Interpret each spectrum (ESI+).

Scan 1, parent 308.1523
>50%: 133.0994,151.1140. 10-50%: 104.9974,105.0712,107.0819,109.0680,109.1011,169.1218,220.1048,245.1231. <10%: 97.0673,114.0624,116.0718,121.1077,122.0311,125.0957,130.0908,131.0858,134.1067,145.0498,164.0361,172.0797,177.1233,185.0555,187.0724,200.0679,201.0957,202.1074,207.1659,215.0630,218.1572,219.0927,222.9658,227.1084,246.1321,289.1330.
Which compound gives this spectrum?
Fragments with one fitting formula: 131.0858 C10H11+, 109.1011 C8H13+. Retention 2.7 min.

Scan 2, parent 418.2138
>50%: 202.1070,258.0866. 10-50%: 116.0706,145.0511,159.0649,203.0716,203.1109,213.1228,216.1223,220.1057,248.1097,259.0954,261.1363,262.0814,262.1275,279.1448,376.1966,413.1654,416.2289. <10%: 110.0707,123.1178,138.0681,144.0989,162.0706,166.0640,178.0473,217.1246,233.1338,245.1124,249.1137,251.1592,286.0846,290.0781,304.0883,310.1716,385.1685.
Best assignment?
Fragments with one fitting formula: 116.0706 C5H10NO2+, 110.0707 C5H8N3+. Retention 2.9 min.

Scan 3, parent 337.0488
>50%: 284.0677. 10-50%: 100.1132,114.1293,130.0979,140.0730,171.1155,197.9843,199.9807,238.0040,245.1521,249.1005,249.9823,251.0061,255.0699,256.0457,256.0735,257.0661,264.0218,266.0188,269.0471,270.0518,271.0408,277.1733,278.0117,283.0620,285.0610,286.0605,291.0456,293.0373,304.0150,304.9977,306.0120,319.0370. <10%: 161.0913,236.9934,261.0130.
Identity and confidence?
Composition C16H15Cl2N2O2+; not identified further. This scan alone may not settle the call. Retention 3.5 min.

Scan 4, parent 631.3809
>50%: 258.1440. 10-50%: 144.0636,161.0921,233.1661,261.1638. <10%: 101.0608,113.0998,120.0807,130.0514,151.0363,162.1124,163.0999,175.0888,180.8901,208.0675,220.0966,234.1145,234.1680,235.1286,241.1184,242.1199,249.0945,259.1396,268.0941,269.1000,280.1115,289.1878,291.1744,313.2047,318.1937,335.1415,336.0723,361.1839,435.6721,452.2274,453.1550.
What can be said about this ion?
Fragments with one fitting formula: 161.0921 C6H13N2O3+, 120.0807 C8H10N+. Retention 3.6 min.

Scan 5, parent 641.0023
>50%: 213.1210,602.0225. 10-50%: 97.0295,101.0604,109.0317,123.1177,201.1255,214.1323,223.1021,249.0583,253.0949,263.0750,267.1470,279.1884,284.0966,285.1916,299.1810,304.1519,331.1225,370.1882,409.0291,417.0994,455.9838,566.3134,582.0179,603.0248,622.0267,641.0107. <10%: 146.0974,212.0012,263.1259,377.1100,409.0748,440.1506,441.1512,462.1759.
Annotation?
Fragments with one fitting formula: 146.0974 C10H12N+, 123.1177 C9H15+, 101.0604 C5H9O2+. Retention 3.6 min.

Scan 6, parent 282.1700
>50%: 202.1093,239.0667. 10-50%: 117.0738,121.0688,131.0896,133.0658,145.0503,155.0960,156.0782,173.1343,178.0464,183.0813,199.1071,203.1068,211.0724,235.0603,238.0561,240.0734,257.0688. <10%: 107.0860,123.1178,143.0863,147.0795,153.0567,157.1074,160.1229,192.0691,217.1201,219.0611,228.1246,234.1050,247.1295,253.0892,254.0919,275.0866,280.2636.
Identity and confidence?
Best ion formula, uncertain: C15H24NO4+. Much of the strong signal is not assigned to this ion. Retention 3.6 min.

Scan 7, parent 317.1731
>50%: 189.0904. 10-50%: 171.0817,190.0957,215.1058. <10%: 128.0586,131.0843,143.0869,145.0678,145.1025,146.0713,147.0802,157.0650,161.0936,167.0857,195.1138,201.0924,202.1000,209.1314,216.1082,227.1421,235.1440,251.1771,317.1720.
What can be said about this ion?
Composition C19H25O4+; not identified further. This scan alone may not settle the call. Retention 4.4 min.
Assigned peaks: 147.0802: C10H11O+; 157.0650: C11H9O+; 189.0904: C12H13O2+; 209.1314: C16H17+; 215.1058: C14H15O2+; 227.1421: C16H19O+ (loss of C3H6O3); 317.1720: C19H25O4+ precursor

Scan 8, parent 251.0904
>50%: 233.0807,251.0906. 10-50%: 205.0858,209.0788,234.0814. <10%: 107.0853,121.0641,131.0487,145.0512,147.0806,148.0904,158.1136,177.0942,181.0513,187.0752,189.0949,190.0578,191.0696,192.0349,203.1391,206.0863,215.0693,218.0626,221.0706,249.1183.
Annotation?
C13H15O5+; most likely C13H14O5 as [M+H]+. No structure assigned. This scan alone may not settle the call. Retention 4.4 min.
Possible structures for C13H14O5 [M+H]+ (probability): Citrinin, CC1=c2c(C)c(O)c(C(=O)O)c(O)c2=COC1C, p=0.47; CC1=C2C(=COC(C)C2C)C(=O)C(=C(O)O)C1=O, p=0.07; none of these, p=0.46
Assigned peaks: 107.0853: C8H11+; 131.0487: C9H7O+; 187.0752: C12H11O2+ (loss of CH2O2 + H2O); 191.0696: C11H11O3+ (loss of C2H4O2); 205.0858: C12H13O3+ (loss of CH2O2); 215.0693: C13H11O3+ (loss of 2 H2O); 233.0807: C13H13O4+ (loss of H2O); 251.0906: C13H15O5+ precursor

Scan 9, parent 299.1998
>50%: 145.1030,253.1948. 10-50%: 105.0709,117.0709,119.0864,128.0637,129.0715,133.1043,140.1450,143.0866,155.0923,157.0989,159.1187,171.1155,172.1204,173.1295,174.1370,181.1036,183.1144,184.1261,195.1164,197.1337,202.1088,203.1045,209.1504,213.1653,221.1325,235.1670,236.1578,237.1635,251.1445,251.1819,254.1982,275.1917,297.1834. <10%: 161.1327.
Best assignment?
Composition C20H27O2+; not identified further. Retention 4.5 min.

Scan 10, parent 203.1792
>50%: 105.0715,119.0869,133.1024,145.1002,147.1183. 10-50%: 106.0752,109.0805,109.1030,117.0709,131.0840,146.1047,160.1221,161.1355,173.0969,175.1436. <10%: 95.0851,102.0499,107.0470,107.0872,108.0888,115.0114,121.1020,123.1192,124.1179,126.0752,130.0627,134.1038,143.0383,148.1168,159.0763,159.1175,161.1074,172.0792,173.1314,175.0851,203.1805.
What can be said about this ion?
Best ion formula, uncertain: C15H23+. May be an in-source fragment. Retention 5.7 min.

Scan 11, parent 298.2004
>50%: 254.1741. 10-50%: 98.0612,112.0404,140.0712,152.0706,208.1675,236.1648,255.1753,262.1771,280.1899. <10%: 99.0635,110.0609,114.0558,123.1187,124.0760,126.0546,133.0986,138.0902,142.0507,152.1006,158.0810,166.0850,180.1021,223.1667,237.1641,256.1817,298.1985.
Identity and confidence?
Tentatively penicillenol A2, CCCCCCC(C)C(O)=C1C(=O)C(C(C)O)N(C)C1=O (C16H27NO4, [M+H]+). Retention 5.7 min.
Possible structures for C16H27NO4 [M+H]+ (probability): penicillenol A2, CCCCCCC(C)C(O)=C1C(=O)C(C(C)O)N(C)C1=O, p=0.66; none of these, p=0.34
Assigned peaks: 110.0609: C6H8NO+; 114.0558: C5H8NO2+; 124.0760: C7H10NO+; 126.0546: C6H8NO2+; 140.0712: C7H10NO2+; 142.0507: C6H8NO3+; 152.0706: C8H10NO2+; 180.1021: C10H14NO2+; 236.1648: C14H22NO2+ (loss of C2H6O2); 254.1741: C14H24NO3+ (loss of C2H4O); 280.1899: C16H26NO3+ (loss of H2O); 298.1985: C16H28NO4+ precursor

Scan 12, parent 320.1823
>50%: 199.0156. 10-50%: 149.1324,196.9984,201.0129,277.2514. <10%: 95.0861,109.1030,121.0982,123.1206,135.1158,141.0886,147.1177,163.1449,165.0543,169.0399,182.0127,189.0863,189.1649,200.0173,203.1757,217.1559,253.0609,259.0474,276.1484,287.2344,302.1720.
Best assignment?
Composition C16H27NNaO4+; not identified further. This ion alone may not settle the call. Much of the strong signal is not assigned to this ion. Retention 5.7 min.

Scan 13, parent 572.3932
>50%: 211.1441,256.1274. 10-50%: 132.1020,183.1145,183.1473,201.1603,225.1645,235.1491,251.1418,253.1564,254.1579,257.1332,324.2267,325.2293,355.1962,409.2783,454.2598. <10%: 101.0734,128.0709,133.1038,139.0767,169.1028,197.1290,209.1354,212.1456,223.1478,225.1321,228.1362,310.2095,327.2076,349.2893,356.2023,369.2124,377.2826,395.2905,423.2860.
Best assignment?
Fragments with one fitting formula: 132.1020 C6H14NO2+, 128.0709 C6H10NO2+. Retention 5.8 min.

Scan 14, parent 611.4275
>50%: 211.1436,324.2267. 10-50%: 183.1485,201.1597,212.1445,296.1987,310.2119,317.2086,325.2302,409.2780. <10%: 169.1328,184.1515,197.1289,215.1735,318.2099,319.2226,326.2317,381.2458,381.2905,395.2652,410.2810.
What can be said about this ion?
Best ion formula, uncertain: C36H60NaO6+. This ion alone may not settle the call. Much of the strong signal is not assigned to this ion. Retention 6.3 min.

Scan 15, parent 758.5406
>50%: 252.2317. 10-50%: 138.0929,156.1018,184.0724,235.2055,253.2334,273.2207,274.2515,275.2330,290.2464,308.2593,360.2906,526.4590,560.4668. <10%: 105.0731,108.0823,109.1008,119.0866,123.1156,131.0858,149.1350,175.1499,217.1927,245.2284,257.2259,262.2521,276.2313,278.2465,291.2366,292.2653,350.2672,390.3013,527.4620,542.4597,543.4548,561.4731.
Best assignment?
Fragments with one fitting formula: 131.0858 C10H11+, 109.1008 C8H13+. Retention 7.8 min.

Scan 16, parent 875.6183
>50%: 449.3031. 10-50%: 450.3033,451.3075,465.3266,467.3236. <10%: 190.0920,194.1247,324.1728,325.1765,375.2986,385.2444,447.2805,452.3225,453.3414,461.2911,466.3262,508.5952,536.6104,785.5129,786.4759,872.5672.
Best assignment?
Best ion formula, uncertain: C56H84NaO6+. This scan alone may not settle the call. Retention 8.0 min.

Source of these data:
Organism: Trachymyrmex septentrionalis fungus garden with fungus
Instrument: maXis
Run details: material: fungus garden; method: C18 reverse phase, ESI positive, maXis Q-TOF; extract: dichloromethane-methanol 2:1; strain: JKS1884
Project: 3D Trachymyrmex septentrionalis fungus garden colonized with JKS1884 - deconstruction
